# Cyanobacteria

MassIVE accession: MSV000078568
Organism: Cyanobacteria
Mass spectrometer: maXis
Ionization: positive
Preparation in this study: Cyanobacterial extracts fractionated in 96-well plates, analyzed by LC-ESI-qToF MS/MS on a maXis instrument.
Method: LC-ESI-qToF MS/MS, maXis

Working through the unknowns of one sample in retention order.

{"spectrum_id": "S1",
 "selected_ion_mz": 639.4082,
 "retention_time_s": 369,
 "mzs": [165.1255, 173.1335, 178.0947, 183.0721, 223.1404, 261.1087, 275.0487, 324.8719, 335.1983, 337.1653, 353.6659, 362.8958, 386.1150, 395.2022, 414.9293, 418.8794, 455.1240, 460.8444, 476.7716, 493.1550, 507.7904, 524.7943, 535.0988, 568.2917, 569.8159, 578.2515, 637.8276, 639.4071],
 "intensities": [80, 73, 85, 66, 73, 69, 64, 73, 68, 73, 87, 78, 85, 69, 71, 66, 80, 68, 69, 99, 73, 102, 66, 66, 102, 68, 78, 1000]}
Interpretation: Best ion formula, uncertain: C33H60NaO10+. Another ion of the same compound would help confirm this.

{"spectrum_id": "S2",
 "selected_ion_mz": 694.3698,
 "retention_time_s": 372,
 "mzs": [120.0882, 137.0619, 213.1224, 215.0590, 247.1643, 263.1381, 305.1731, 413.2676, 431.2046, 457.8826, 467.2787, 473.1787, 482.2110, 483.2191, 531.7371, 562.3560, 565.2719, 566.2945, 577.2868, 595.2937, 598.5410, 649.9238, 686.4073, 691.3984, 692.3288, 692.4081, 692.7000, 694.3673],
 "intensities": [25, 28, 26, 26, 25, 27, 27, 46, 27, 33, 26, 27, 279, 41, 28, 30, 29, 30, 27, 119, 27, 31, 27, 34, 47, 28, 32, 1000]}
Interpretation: Tentatively palmyramide A, CCCC1OC(=O)C(C(C)C)N=C(O)C(C(C)C)N(C)C(=O)C2CCCN2C(=O)C(Cc2ccccc2)OC(=O)C(C)OC(=O)C1(C)C (C36H53N3O9, [M+Na]+). This scan alone may not settle the call.
Structure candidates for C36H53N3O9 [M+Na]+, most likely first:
palmyramide A, CCCC1OC(=O)C(C(C)C)N=C(O)C(C(C)C)N(C)C(=O)C2CCCN2C(=O)C(Cc2ccccc2)OC(=O)C(C)OC(=O)C1(C)C: 69%
other: 31%

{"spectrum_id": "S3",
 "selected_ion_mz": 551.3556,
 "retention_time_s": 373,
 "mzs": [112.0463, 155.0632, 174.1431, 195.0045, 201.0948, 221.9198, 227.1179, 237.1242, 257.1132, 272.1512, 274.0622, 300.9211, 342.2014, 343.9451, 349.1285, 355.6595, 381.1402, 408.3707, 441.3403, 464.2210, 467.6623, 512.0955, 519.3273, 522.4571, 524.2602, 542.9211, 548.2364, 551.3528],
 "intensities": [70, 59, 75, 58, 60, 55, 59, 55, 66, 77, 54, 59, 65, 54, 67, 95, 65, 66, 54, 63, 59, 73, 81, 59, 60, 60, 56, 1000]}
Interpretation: Best ion formula, uncertain: C29H52NaO8+. Another ion of the same compound would help confirm this.

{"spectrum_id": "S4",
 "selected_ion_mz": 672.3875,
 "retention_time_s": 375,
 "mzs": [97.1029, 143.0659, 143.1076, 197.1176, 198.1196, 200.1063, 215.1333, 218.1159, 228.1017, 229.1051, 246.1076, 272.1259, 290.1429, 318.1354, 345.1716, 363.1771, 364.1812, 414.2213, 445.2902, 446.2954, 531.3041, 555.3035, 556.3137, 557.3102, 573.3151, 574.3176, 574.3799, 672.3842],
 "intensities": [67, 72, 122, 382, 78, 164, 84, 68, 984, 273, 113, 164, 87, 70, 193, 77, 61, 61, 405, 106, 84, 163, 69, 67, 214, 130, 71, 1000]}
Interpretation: Likely palmyramide A, CCCC1OC(=O)C(C(C)C)N=C(O)C(C(C)C)N(C)C(=O)C2CCCN2C(=O)C(Cc2ccccc2)OC(=O)C(C)OC(=O)C1(C)C or a close isomer (C36H53N3O9, [M+H]+). Likely class: Peptidomimetics.
Structure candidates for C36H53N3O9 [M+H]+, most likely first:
palmyramide A, CCCC1OC(=O)C(C(C)C)N=C(O)C(C(C)C)N(C)C(=O)C2CCCN2C(=O)C(Cc2ccccc2)OC(=O)C(C)OC(=O)C1(C)C: 30%
other: 70%
Peaks:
97.1029 C7H13+
143.1076 C8H15O2+
197.1176 C11H17O3+
200.1063 C13H14NO+
228.1017 C14H14NO2+
246.1076 C9H16N3O5+
318.1354 C17H20NO5+
345.1716 C20H25O5+
364.1812 C25H22N3+
414.2213 C19H32N3O7+
555.3035 C31H43N2O7+
556.3137 C34H42N3O4+
557.3102 C32H45O8+
573.3151 C31H45N2O8+ (loss of C5H9NO)
672.3842 C36H54N3O9+ (precursor)

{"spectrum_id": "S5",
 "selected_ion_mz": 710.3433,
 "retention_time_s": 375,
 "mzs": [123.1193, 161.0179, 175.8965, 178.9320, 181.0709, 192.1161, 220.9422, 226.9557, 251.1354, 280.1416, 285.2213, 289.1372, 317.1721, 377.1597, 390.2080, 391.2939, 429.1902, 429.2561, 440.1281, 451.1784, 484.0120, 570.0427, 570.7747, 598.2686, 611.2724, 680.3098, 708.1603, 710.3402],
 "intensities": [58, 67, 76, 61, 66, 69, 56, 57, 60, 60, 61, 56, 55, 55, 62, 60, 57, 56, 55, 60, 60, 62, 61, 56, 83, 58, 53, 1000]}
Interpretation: Tentatively palmyramide A, CCCC1OC(=O)C(C(C)C)N=C(O)C(C(C)C)N(C)C(=O)C2CCCN2C(=O)C(Cc2ccccc2)OC(=O)C(C)OC(=O)C1(C)C (C36H53N3O9, [M+K]+). Likely class: Peptidomimetics. Another ion of the same compound would help confirm this.
Peaks:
161.0179 C4H5N2O5+
181.0709 C6H13O6+
192.1161 C10H19KN+
220.9422 C2H2KN2O8+
285.2213 C20H29O+
440.1281 C18H27KNO9+
451.1784 C26H27O7+
611.2724 C31H44KN2O8+ (loss of C5H9NO)
710.3402 C36H53KN3O9+ (precursor)

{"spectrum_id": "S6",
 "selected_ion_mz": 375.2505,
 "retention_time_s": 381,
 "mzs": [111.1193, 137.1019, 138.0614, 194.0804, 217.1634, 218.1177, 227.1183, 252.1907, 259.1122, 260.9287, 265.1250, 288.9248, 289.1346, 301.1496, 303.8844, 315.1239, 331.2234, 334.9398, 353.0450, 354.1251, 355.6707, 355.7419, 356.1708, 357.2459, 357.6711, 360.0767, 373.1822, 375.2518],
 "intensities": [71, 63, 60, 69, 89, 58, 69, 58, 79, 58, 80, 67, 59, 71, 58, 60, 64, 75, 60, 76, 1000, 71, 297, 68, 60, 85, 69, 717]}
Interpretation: Best ion formula, uncertain: C21H36NaO4+. Another ion of the same compound would help confirm this. Much of the strong signal is not assigned to this ion.

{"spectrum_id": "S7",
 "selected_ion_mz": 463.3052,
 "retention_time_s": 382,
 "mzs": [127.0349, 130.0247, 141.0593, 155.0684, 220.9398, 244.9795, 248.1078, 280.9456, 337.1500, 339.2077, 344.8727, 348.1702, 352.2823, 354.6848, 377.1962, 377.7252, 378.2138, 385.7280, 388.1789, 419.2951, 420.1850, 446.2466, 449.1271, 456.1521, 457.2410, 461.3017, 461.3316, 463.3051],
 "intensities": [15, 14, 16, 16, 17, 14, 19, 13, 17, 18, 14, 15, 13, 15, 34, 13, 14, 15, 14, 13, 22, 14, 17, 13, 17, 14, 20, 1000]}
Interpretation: Best ion formula, uncertain: C25H44NaO6+. Another ion of the same compound would help confirm this.

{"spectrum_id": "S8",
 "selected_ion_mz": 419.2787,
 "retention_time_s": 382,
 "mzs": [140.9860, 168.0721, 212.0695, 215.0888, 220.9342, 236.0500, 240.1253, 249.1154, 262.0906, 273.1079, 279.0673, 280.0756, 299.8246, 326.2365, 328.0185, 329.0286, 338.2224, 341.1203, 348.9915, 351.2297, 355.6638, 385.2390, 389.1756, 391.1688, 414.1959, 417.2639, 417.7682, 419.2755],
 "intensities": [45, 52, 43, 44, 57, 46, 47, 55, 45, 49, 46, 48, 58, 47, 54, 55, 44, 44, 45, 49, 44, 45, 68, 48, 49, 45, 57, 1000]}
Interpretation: Best ion formula, uncertain: C23H40NaO5+. Another ion of the same compound would help confirm this.

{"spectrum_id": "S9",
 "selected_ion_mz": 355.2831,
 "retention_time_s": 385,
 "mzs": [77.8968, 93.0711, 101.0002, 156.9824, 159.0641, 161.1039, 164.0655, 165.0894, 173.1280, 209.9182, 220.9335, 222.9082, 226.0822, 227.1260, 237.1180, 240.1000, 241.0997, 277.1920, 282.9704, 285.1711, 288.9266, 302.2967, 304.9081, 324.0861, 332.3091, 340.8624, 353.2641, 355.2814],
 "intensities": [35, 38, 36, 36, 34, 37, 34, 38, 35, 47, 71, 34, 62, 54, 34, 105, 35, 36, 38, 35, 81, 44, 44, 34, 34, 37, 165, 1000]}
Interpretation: Best ion formula, uncertain: C21H39O4+. This scan alone may not settle the call.

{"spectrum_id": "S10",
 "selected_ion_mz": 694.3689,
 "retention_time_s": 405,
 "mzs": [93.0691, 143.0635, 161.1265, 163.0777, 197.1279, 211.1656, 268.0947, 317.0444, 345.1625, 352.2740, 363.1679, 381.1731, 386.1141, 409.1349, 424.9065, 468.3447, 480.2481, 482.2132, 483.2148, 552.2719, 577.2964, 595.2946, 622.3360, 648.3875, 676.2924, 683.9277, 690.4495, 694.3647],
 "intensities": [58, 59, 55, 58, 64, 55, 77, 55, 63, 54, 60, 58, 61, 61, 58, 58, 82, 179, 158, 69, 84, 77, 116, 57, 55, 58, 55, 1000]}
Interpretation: Tentatively palmyramide A, CCCC1OC(=O)C(C(C)C)N=C(O)C(C(C)C)N(C)C(=O)C2CCCN2C(=O)C(Cc2ccccc2)OC(=O)C(C)OC(=O)C1(C)C or a related isomer (C36H53N3O9, [M+Na]+). This scan alone may not settle the call.
Structure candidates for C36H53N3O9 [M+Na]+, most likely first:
palmyramide A, CCCC1OC(=O)C(C(C)C)N=C(O)C(C(C)C)N(C)C(=O)C2CCCN2C(=O)C(Cc2ccccc2)OC(=O)C(C)OC(=O)C1(C)C: 27%
other: 73%
Peaks:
161.1265 C7H17N2O2+
211.1656 C11H24NaO2+
386.1141 C13H21N3NaO9+
694.3647 C36H53N3NaO9+ (precursor)

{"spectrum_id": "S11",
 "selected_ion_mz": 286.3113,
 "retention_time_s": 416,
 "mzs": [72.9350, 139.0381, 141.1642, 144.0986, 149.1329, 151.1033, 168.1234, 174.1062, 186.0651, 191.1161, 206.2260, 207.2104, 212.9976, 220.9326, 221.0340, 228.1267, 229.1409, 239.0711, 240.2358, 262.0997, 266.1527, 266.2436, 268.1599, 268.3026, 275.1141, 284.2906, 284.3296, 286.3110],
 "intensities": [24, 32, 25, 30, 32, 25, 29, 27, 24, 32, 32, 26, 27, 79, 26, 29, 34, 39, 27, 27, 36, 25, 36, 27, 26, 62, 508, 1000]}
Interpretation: Best ion formula, uncertain: C18H40NO+. This scan alone may not settle the call.

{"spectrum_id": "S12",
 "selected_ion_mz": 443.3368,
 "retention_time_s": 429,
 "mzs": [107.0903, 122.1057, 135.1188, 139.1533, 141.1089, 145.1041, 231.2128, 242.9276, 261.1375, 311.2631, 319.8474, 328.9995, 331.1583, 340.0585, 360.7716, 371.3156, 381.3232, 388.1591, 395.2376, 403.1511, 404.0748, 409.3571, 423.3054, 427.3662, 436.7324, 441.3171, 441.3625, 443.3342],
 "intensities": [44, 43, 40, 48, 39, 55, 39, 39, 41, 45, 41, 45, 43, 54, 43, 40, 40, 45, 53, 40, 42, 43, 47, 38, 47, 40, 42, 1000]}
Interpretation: The ion is C23H48NaO6+. Another ion of the same compound would help confirm this.

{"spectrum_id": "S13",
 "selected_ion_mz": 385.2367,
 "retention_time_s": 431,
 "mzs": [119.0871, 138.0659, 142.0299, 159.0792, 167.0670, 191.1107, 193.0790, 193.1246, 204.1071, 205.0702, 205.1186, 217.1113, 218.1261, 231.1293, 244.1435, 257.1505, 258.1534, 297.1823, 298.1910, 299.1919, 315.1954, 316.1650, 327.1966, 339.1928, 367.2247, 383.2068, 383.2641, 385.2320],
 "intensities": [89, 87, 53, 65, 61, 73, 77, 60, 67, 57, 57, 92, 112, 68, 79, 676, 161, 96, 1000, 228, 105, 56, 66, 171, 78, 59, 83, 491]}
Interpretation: Best ion formula, uncertain: C22H34NaO4+. This scan alone may not settle the call.
Peaks:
119.0871 C9H11+
167.0670 C7H12NaO3+
205.1186 C11H18NaO2+
339.1928 C20H28NaO3+ (loss of C2H6O)
367.2247 C22H32NaO3+ (loss of H2O)
385.2320 C22H34NaO4+ (precursor)

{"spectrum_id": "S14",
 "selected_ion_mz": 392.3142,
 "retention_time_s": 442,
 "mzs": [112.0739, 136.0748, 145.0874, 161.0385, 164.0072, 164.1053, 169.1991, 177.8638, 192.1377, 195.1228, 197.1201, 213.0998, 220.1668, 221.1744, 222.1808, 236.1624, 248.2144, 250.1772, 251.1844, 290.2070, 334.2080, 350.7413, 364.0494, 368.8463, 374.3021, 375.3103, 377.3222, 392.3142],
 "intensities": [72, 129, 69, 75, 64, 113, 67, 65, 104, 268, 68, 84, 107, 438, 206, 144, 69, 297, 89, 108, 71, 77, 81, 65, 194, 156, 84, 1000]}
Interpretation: Best ion formula, uncertain: C24H42NO3+. This scan alone may not settle the call.

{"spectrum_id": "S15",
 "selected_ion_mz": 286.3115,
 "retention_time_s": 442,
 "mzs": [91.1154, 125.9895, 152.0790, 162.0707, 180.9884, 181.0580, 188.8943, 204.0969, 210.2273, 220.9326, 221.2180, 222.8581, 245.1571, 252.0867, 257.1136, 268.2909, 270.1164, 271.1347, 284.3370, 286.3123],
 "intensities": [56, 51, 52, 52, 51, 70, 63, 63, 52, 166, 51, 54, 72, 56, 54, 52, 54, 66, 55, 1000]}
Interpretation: Best ion formula, uncertain: C18H40NO+. This scan alone may not settle the call.

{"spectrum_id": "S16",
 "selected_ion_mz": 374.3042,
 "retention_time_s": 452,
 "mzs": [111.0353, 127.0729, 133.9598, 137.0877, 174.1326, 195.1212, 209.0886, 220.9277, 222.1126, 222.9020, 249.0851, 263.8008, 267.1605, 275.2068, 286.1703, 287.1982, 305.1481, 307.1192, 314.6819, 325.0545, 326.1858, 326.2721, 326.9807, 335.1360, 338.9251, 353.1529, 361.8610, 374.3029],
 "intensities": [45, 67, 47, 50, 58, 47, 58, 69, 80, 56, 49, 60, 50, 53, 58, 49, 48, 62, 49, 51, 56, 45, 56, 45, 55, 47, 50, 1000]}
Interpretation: Best ion formula, uncertain: C24H40NO2+. This scan alone may not settle the call.

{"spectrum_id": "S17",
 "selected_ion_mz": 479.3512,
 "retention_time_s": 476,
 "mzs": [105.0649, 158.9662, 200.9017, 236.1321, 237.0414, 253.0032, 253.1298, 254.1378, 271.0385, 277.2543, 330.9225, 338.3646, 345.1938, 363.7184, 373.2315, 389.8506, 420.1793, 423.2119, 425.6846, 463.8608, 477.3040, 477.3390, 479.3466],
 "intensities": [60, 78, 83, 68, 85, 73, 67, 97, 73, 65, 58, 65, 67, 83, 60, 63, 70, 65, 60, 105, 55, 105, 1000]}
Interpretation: Best ion formula, uncertain: C30H48NaO3+. Another ion of the same compound would help confirm this.

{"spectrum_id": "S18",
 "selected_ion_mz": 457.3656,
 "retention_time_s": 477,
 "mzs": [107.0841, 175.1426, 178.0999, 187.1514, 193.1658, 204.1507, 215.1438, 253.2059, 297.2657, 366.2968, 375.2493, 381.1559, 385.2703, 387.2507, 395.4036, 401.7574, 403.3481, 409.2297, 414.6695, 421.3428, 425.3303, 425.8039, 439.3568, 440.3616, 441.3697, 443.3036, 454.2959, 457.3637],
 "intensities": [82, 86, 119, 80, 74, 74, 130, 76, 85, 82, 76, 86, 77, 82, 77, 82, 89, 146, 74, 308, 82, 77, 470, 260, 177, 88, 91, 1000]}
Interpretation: Best ion formula, uncertain: C30H49O3+.

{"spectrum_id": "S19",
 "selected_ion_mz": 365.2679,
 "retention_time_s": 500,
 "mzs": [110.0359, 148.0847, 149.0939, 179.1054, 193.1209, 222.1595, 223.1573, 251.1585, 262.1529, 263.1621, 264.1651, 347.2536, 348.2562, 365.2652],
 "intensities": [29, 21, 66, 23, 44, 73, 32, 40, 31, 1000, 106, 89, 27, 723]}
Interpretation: Best ion formula, uncertain: C20H38NaO4+.
Peaks:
149.0939 C8H14NaO+
263.1621 C14H24NaO3+
347.2536 C20H36NaO3+ (loss of H2O)
365.2652 C20H38NaO4+ (precursor)
